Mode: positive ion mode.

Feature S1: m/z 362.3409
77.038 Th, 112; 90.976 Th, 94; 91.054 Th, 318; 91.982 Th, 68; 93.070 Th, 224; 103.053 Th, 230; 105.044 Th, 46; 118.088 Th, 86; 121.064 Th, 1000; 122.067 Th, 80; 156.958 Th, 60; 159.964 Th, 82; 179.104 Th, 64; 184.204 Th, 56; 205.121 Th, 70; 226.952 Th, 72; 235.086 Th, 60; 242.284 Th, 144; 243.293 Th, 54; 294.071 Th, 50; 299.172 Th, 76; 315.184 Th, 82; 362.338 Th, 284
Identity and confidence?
Candidate ion formulas, none certain: C24H44NO+ (score 0.64, explains 39%). The first would be C24H43NO as [M+H]+. Under C24H44NO+: assigned ions: 242.284 C16H36N+, 121.064 C8H9O+, 93.070 C7H9+, 91.054 C7H7+, 77.038 C6H5+. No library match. Retention 1010 s.

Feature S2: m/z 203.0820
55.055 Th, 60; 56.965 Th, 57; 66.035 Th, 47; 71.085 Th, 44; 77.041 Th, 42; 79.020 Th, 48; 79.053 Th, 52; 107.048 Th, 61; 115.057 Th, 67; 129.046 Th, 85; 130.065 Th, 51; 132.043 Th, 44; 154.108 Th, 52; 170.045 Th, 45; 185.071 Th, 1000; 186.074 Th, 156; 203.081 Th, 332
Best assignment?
Likely Vasicinone, O=c1c2ccccc2nc2n1CCC2O (C11H10N2O2, [M+H]+). Class: Diazanaphthalenes. A better scan would help confirm this. Retention 1010 s.
Fragment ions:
203.081: precursor
185.071: C11H9N2O+ (H2O lost)
130.065: C9H8N+ (C2H3NO2 lost)
129.046: C8H5N2+ (C3H6O2 lost)
107.048: C7H7O+ (C4H4N2O lost)
Chance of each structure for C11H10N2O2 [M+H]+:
Vasicinone, O=c1c2ccccc2nc2n1CCC2O: 81%
not listed: 19%

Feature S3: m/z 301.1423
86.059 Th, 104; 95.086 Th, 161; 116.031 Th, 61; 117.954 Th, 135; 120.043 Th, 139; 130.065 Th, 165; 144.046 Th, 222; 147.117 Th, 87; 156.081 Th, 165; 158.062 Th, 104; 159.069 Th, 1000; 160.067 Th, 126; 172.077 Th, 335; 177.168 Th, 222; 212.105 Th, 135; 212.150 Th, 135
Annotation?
Small ions: 156.081 C11H10N+, 147.117 C11H15+, 130.065 C9H8N+, 95.086 C7H11+. Commonly read as 130.065 (indole methylene), though other structures fit. Formula: undetermined. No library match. Retention 1011 s.

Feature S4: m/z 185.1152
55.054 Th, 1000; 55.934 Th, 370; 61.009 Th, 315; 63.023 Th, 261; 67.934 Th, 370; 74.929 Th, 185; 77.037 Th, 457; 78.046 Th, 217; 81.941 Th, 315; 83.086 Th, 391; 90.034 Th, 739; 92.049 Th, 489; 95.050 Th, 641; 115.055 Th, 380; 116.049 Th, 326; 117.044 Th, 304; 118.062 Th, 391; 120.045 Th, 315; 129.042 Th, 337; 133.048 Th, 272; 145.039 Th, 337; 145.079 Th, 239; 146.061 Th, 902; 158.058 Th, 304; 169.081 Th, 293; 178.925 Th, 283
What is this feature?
Small ions: 55.054 C4H7+. Formula: undetermined. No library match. Retention 1014 s.

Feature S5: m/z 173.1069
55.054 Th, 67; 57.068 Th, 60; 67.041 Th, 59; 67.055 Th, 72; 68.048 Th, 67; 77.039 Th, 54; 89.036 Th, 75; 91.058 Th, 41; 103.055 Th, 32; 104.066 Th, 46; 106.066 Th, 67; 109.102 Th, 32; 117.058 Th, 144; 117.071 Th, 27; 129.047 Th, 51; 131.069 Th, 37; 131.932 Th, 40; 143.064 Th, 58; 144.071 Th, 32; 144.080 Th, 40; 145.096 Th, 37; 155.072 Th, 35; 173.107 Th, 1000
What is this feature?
Best ion formula, uncertain: C11H13N2+. Retention 1015 s.

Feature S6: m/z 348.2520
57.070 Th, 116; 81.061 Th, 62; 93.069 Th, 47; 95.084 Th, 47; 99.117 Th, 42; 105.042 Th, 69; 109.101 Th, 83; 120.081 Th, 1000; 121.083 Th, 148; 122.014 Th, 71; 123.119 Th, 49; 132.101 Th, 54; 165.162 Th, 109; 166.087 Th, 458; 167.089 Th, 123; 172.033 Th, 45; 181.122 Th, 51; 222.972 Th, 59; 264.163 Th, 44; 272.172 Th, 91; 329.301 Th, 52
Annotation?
Best ion formula, uncertain: C21H34NO3+. A better scan would help confirm this. Retention 1020 s.
Fragment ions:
181.122: C11H17O2+
120.081: C8H10N+
109.101: C8H13+
99.117: C7H15+
57.070: C4H9+

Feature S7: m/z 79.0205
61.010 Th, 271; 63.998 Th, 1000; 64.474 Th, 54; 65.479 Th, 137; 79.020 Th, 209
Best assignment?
The ion is C2H7OS+. Retention 1022 s.
Fragment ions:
61.010: C2H5S+ (H2O lost)
Chance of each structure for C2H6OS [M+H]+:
Dimethyl sulfoxide, C[S+](C)[O-]: 9%
2-Mercaptoethanol, OCCS: 7%
methylsulfanyloxymethane, COSC: 4%
C=S(C)O: 4%
1-sulfanylethanol, CC(O)S: 4%
not listed: 72%

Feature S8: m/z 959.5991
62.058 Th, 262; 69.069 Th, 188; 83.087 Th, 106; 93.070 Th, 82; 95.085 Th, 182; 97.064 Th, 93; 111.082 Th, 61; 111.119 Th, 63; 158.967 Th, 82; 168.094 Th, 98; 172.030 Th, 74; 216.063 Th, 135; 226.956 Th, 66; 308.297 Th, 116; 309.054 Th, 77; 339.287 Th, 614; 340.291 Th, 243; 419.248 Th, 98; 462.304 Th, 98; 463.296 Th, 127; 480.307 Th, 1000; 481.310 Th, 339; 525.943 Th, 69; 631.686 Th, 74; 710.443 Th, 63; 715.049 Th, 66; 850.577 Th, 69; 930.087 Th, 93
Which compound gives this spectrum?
Small ions: 95.085 C7H11+, 93.070 C7H9+. Formula: undetermined. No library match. Retention 1025 s.

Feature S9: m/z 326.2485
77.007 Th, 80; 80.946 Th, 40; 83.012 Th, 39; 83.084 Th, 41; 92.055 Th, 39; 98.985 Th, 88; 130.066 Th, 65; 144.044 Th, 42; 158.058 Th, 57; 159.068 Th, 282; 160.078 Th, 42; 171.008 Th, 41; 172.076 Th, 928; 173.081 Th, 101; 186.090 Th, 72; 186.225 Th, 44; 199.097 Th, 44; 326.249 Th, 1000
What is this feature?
C22H32NO+; most likely C22H31NO as [M+H]+. No structure assigned. A better scan would help confirm this. Retention 1030 s.
Fragment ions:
326.249: precursor
172.076: C11H10NO+
159.068: C10H9NO+•
144.044: C9H6NO+
Chance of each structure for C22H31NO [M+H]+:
2-[(Z)-dodec-7-enyl]-1-methylquinolin-4-one, CCCCC=CCCCCCCc1cc(=O)c2ccccc2n1C: 6%
2-[(Z)-dodec-5-enyl]-1-methylquinolin-4-one, CCCCCCC=CCCCCc1cc(=O)c2ccccc2n1C: 4%
not listed: 90%

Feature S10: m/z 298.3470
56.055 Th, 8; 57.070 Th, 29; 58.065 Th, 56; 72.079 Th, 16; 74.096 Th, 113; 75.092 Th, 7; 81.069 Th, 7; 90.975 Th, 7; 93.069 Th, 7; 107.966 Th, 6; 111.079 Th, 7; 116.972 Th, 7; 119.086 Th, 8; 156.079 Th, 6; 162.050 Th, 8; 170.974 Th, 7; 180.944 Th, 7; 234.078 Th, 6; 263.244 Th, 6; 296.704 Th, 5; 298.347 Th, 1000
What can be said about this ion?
The ion is C20H44N+. A better scan would help confirm this. Retention 1035 s.
Fragment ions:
298.347: precursor
74.096: C4H12N+
58.065: C3H8N+
57.070: C4H9+

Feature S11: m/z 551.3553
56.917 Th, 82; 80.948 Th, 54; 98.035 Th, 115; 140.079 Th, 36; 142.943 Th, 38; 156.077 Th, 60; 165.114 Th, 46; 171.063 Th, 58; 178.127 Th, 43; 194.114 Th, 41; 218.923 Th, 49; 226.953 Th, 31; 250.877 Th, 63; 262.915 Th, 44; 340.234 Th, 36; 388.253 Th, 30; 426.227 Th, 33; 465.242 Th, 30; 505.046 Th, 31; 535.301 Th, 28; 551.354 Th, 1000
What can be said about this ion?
Small ions: 156.077 C6H10N3O2+, 98.035 C3H4N3O+. Formula: undetermined. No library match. Retention 1042 s.

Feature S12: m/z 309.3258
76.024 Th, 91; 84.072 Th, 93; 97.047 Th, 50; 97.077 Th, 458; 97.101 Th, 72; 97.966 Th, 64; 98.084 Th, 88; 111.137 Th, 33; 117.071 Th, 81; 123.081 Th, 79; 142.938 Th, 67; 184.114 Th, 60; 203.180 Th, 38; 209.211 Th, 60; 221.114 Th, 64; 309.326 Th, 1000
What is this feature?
Tentatively 2-heptadecyl-4,5-dihydro-1H-imidazole, CCCCCCCCCCCCCCCCCC1=NCCN1 or a related isomer (C20H40N2, [M+H]+). Retention 1048 s.

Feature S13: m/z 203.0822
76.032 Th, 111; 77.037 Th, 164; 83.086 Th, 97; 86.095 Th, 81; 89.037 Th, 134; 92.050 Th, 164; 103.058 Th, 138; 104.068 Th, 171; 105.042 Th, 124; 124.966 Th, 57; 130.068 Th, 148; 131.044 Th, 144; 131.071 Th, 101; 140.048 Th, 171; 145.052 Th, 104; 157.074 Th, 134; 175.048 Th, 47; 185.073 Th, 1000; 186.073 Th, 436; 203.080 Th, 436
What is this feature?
Best ion formula, uncertain: C11H11N2O2+. A better scan would help confirm this. Retention 1049 s.

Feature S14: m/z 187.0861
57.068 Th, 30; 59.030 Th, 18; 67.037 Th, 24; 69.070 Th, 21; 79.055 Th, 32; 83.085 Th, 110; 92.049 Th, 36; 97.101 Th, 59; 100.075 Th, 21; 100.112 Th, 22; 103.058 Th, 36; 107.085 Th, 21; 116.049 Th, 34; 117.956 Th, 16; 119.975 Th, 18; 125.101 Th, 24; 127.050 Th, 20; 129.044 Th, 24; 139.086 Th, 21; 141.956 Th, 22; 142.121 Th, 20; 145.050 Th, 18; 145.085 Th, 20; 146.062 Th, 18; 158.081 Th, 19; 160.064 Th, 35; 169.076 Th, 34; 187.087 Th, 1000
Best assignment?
Best ion formula, uncertain: C11H11N2O+. A better scan would help confirm this. Retention 1080 s.

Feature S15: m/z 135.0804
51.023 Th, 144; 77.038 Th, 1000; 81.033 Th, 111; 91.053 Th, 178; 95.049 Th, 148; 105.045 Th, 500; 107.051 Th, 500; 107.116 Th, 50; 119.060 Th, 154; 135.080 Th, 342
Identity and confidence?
Best ion formula, uncertain: C9H11O+. May be an in-source fragment. Retention 1086 s.
Fragment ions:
135.080: precursor
95.049: C6H7O+ (C3H4 lost)
81.033: C5H5O+ (C4H6 lost)
77.038: C6H5+ (C3H6O lost)
51.023: C4H3+ (C5H8O lost)

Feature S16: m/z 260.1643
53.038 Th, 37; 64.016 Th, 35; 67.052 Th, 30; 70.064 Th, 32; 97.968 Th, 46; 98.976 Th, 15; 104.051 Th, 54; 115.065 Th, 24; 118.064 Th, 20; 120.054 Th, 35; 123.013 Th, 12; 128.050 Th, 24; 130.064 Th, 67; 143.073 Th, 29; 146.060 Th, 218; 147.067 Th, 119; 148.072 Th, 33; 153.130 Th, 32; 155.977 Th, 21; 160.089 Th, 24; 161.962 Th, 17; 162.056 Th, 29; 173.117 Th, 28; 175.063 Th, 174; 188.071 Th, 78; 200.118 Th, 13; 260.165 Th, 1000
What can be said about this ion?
[M+H]+ of C16H21NO2; best candidate, uncertain: 2-heptyl-3-hydroxy-4(1H)-Quinolone, CCCCCCCc1nc2ccccc2c(O)c1O. A better scan would help confirm this. Retention 1090 s.
Fragment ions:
260.165: precursor
188.071: C11H10NO2+ (C5H12 lost)
175.063: C10H9NO2+•
160.089: C11H12O+•
147.067: C9H9NO+•
146.060: C9H8NO+
143.073: C10H9N+•
128.050: C9H6N+
70.064: C4H8N+
53.038: C4H5+
Chance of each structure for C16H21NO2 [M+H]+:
2-heptyl-3-hydroxy-4(1H)-Quinolone, CCCCCCCc1nc2ccccc2c(O)c1O: 53%
not listed: 47%

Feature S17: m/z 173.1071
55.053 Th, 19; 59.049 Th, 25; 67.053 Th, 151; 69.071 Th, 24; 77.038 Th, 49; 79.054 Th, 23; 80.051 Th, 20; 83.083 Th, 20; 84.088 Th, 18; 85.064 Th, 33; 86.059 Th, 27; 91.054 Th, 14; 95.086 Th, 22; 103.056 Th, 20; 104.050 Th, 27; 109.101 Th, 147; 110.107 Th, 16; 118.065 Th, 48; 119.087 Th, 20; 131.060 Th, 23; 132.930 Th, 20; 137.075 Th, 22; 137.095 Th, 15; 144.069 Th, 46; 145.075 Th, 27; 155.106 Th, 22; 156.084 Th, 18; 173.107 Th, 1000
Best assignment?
Best ion formula, uncertain: C11H13N2+. A better scan would help confirm this. Retention 1099 s.

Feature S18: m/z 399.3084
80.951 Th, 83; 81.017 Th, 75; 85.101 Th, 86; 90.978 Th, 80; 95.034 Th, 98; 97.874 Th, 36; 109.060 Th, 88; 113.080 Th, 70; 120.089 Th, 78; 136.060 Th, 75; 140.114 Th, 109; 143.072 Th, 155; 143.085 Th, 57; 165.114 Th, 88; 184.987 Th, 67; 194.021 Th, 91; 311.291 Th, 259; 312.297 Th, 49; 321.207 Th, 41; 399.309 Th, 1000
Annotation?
Small ions: 143.085 C11H11+, 85.101 C6H13+. Formula: undetermined. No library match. Retention 1100 s.

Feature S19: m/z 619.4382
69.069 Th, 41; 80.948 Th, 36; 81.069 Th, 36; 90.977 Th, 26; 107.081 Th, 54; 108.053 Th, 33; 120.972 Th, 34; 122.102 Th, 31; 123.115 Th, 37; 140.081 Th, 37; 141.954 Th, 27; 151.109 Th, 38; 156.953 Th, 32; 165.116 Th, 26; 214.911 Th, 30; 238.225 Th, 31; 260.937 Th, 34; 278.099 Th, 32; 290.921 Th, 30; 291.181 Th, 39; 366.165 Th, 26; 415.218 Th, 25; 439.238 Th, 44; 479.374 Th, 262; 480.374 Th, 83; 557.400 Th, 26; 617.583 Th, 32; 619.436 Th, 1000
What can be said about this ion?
Best ion formula, uncertain: C40H59O5+. A better scan would help confirm this. Retention 1102 s.

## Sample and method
Species: Pseudomonas aeruginosa
Acquired on: timsTOF Pro
Time: grown to OD600 about 2
Medium: LB medium
Material: bacterial cell pellet
Method: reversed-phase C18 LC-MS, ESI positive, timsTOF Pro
Extract: methanol
Strain: isolate MHH17546
Project: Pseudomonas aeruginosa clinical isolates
Tags: Pseudomonas aeruginosa
Repository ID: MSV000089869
